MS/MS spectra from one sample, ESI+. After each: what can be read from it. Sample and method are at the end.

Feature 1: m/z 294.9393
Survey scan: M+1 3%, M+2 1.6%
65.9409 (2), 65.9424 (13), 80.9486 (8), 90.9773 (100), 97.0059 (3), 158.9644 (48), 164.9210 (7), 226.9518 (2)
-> Reads as inorganic or metal-containing ion. RT 4.5 min. Collision energy 27.5.

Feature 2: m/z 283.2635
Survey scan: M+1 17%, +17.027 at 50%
57.0707 (23, C4H9+), 66.0534 (54), 67.0550 (16), 69.0707 (20, C5H9+), 71.0500 (8, C4H7O+), 71.0863 (10, C5H11+), 81.0706 (33, C6H9+), 83.0863 (26, C6H11+), 85.0654 (8, C5H9O+ (C13H26O lost)), 85.1019 (9, C6H13+ (C12H22O2 lost)), 89.0604 (18), 95.0861 (55, C7H11+ (C11H24O2 lost)), 97.0084 (13), 97.1018 (18, C7H13+ (C11H22O2 lost)), 99.0810 (9, C6H11O+ (C12H24O lost)), 107.0861 (11, C8H11+ (C10H24O2 lost)), 109.1017 (35, C8H13+ (C10H22O2 lost)), 111.0810 (8, C7H11O+ (C11H24O lost)), 121.1017 (14, C9H13+ (C9H22O2 lost)), 123.1171 (13, C9H15+ (C9H20O2 lost)), 135.1172 (19, C10H15+ (C8H20O2 lost)), 137.1329 (15, C10H17+ (C8H18O2 lost)), 147.9984 (12), 149.1327 (14, C11H17+ (C7H18O2 lost)), 164.9208 (60), 171.0243 (9), 247.2422 (11, C18H31+ (2 H2O lost)), 283.2637 (100, C18H35O2+ precursor)
-> Ion C18H35O2+, likely [M+H]+ of C18H34O2; structure open. RT 4.4 min. Collision energy 27.5.

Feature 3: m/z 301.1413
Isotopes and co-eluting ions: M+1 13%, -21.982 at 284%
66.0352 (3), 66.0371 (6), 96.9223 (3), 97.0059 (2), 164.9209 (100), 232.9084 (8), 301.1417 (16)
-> Ion formula C16H22NaO4+; adduct and structure open. Another ion of the same compound would help confirm this. Some main peaks are unassigned, so the spectrum may be mixed. RT 4.4 min. Collision energy 27.5.

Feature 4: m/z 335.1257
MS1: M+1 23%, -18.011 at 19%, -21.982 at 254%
57.0707 (8, C4H9+), 66.0100 (69, C4H2O+•), 66.0120 (14), 71.0864 (14, C5H11+), 80.9486 (25), 82.9456 (13), 85.1017 (7, C6H13+), 89.0603 (10), 90.9771 (9), 97.0059 (17), 97.0091 (15), 110.0180 (6), 149.0235 (34, C8H5O3+ (C11H15NaO lost)), 149.1169 (6), 164.9210 (13), 165.8820 (7), 168.0853 (7), 173.0817 (7, C8H13O4+ (C11H7Na lost)), 191.0705 (8, C11H11O3+ (C8H9NaO lost)), 245.9324 (6), 293.1283 (6), 319.8401 (7), 335.1258 (100, C19H20NaO4+ precursor)
-> Likely Benzyl butyl phthalate, CCCCOC(=O)c1ccccc1C(=O)OCc1ccccc1 or a close isomer (C19H20O4, [M+Na]+). Another ion of the same compound would help confirm this. RT 4.4 min. Collision energy 27.5.

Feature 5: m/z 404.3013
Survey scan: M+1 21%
71.0863 (22, C5H11+), 80.9485 (8), 82.9455 (3), 90.9772 (5), 97.0072 (9), 99.0810 (54, C6H11O+), 117.0915 (13, C6H13O2+), 129.0185 (2), 139.1508 (2), 164.9209 (13), 177.1489 (3), 247.9617 (2), 271.1908 (100, C15H27O4+ (C6H15NO2 lost)), 304.1306 (2), 306.8522 (3)
-> [M+NH4]+ of C21H38O6; best candidate, uncertain: Tricaproin (C6:0), CCCCCC(=O)OCC(COC(=O)CCCCC)OC(=O)CCCCC. RT 4.5 min. Collision energy 27.5.
Candidates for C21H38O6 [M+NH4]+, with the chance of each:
  Tricaproin (C6:0), CCCCCC(=O)OCC(COC(=O)CCCCC)OC(=O)CCCCC, p=61%
  none of these, p=39%

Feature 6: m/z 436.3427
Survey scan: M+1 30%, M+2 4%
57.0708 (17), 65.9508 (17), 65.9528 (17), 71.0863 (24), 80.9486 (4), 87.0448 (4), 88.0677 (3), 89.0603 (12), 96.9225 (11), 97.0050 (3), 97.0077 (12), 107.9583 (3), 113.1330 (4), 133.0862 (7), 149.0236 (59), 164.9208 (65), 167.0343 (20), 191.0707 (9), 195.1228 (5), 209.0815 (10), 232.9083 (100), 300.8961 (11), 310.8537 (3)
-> Ion formula C26H46NO4+; adduct and structure open. This scan alone may not settle the call. Some main peaks are unassigned, so the spectrum may be mixed. RT 4.4 min. Collision energy 27.5.

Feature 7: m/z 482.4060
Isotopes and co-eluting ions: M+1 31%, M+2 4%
57.0706 (4, C4H9+), 69.0705 (4, C5H9+), 80.9486 (7), 82.9455 (4), 84.8780 (4), 87.0449 (4, C4H7O2+), 89.0604 (98), 90.9772 (6), 97.0074 (17), 107.0707 (5, C4H11O3+), 133.0863 (100), 149.1175 (13, C7H17O3+), 165.8124 (4), 169.9725 (3), 177.1124 (23), 218.9202 (6), 220.9347 (8), 229.8820 (3), 283.1756 (39, C12H27O7+ (C13H29N lost)), 288.9226 (5), 306.8519 (5), 333.1584 (4), 364.3995 (4)
-> Ion C25H56NO7+, likely [M+NH4]+ of C25H52O7; structure open. RT 4.5 min. Collision energy 27.5.
Candidates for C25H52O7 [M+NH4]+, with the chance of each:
  CCCCCCCCCCCCCOCCOCCOCCOCCOCCOCCO, p=27%
  CCCCCCCCCCCC(C)OCCOCCOCCOCCOCCOCCO (in silico), p=8%
  none of these, p=65%

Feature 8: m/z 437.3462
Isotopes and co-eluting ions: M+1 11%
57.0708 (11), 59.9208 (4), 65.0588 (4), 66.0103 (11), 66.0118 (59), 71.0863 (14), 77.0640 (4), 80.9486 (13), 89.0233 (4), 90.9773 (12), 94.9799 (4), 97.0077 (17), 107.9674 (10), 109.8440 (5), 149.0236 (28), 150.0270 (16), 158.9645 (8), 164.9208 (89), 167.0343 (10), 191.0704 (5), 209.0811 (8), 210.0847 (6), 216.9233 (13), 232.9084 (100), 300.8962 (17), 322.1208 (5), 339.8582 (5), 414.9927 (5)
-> Ion formula C26H46NO4+; adduct and structure open. The selected precursor is its M+1 isotope peak. RT 4.5 min. Collision energy 27.5.

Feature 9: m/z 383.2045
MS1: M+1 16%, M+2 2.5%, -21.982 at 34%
57.0707 (4, C4H9+), 77.0652 (3), 97.0056 (4), 97.0082 (6), 102.9861 (3), 164.9209 (10), 267.1201 (5, C12H20NaO5+ (C6H12O2 lost)), 281.1362 (4, C13H22NaO5+ (C5H10O2 lost)), 317.1558 (3), 327.1418 (13, C14H24NaO7+ (C4H8 lost)), 383.2047 (100, C18H32NaO7+ precursor)
-> [M+Na]+ of C18H32O7; a weak lead is Tributyl citrate, CCCCOC(=O)CC(O)(CC(=O)OCCCC)C(=O)OCCCC or something close to it. RT 4.5 min. Collision energy 27.5.
Candidates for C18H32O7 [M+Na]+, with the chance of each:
  Tributyl citrate, CCCCOC(=O)CC(O)(CC(=O)OCCCC)C(=O)OCCCC, p=23%
  tris(2-methylpropyl) 2-hydroxypropane-1,2,3-tricarboxylate, CC(C)COC(=O)CC(O)(CC(=O)OCC(C)C)C(=O)OCC(C)C, p=17%
  dibutyl 2-(1-butylperoxyethenyl)-2-hydroxybutanedioate, C=C(OOCCCC)C(O)(CC(=O)OCCCC)C(=O)OCCCC, p=4%
  none of these, p=56%

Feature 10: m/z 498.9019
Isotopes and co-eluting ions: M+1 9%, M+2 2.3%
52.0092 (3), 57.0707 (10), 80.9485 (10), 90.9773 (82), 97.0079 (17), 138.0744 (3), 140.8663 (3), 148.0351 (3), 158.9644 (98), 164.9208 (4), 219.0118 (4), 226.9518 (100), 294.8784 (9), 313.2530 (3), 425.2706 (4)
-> Probably not a sample metabolite as such: salt cluster ion, C7H3O10F6Na6+. RT 4.5 min. Collision energy 27.5.

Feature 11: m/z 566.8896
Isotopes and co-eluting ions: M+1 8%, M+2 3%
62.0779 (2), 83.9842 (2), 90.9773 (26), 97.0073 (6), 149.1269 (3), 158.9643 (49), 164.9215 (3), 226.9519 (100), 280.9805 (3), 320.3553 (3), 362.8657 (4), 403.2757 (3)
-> Reads as inorganic or metal-containing ion. RT 4.5 min. Collision energy 27.5.

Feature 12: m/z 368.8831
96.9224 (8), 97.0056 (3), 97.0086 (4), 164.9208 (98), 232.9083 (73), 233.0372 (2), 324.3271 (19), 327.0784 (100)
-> Reads as inorganic or metal-containing ion. The spectrum may be mixed. RT 4.4 min. Collision energy 27.5.

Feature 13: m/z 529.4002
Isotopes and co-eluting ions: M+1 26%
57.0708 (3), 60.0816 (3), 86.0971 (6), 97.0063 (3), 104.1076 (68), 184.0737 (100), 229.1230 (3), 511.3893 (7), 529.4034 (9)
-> Ranked ion formulas (unconfirmed): C32H53N2O4+, score 0.91. Top candidate: [M+H]+ of C32H52N2O4. If C32H53N2O4+: main product ions: 511.3893 C32H51N2O3+, 104.1076 C5H14NO+, 86.0971 C5H12N+. RT 4.5 min. Collision energy 27.5.

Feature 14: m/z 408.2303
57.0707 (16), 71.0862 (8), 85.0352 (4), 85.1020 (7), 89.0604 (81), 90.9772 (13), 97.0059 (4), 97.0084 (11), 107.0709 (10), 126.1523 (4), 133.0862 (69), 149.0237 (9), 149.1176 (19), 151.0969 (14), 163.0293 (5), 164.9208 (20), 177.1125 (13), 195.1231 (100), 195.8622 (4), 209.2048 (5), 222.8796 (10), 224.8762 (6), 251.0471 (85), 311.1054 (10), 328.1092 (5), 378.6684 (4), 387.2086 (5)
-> By mass alone: 151.0969 C6H15O4+, 149.1176 C7H17O3+, 133.0862 C6H13O3+, 107.0709 C4H11O3+, 89.0604 C4H9O2+. The spectrum may be mixed. RT 4.4 min. Collision energy 27.5.

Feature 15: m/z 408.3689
57.0707 (16, C4H9+), 71.0862 (14, C5H11+), 89.0604 (98), 90.9773 (18), 97.0063 (23), 101.0603 (4, C5H9O2+), 107.0708 (15, C4H11O3+), 121.1225 (4), 127.0066 (4), 130.9988 (4), 133.0862 (79), 139.0422 (4), 149.0238 (6), 149.1176 (13, C7H17O3+), 151.0967 (10, C6H15O4+), 158.9648 (6), 164.9207 (15), 177.1125 (18), 195.1231 (100, C8H19O5+), 204.8087 (4), 222.8792 (7), 224.8763 (5), 251.0472 (78), 296.8999 (4), 301.0152 (4), 311.1050 (17), 327.8331 (4)
-> Tentative composition C22H50NO5+. The spectrum may be mixed. RT 4.5 min. Collision energy 27.5.
Candidates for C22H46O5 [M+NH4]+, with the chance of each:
  2-[2-[2-(2-tetradecoxyethoxy)ethoxy]ethoxy]ethanol, CCCCCCCCCCCCCCOCCOCCOCCOCCO, p=39%
  CCCCCCCCCCCCC(C)OCCOCCOCCOCCO (in silico), p=3%
  none of these, p=58%

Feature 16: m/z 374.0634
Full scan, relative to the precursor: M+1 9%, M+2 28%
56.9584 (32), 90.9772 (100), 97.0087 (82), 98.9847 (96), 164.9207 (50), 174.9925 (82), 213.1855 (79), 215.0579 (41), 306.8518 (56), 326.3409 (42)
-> Reads as inorganic or metal-containing ion. This scan alone may not settle the call. RT 4.4 min. Collision energy 27.5.

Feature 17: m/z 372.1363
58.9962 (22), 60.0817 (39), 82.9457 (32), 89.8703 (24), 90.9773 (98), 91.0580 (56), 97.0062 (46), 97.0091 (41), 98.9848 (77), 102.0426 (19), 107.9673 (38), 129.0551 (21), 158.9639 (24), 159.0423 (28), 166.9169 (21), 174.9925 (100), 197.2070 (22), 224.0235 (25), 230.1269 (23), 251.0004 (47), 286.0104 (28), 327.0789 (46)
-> Neutral losses: C2H7N to 327.0789. By mass alone: 129.0551 C6H9O3+. The spectrum may be mixed. RT 4.5 min. Collision energy 27.5.

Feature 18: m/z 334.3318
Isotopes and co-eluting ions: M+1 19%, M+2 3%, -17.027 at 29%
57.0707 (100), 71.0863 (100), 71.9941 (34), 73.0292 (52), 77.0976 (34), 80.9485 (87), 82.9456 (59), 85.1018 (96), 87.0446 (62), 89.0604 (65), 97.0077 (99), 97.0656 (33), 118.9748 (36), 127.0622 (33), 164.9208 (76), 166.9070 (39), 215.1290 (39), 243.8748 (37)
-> Tentative composition C19H44NO3+. This scan alone may not settle the call. RT 4.5 min. Collision energy 27.5.

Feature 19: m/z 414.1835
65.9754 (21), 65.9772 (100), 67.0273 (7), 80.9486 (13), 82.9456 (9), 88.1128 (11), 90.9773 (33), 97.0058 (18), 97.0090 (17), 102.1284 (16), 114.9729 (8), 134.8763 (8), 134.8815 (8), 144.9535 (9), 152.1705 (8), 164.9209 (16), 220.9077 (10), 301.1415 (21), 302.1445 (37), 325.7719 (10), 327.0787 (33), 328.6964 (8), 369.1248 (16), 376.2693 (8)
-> By mass alone: 102.1284 C6H16N+, 88.1128 C5H14N+. The spectrum may be mixed. RT 4.5 min. Collision energy 27.5.

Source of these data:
Source: Homo sapiens
MS platform: Thermo Q Exactive Orbitrap
Study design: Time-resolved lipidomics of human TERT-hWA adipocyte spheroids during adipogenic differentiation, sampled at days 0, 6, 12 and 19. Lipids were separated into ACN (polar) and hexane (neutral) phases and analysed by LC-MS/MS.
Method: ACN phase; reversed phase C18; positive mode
Treatment: adipogenic differentiation cocktail
Material: Adipocyte spheroids
Extract: ACN phase
Time: day 6
Strain: TERT-hWA
Study: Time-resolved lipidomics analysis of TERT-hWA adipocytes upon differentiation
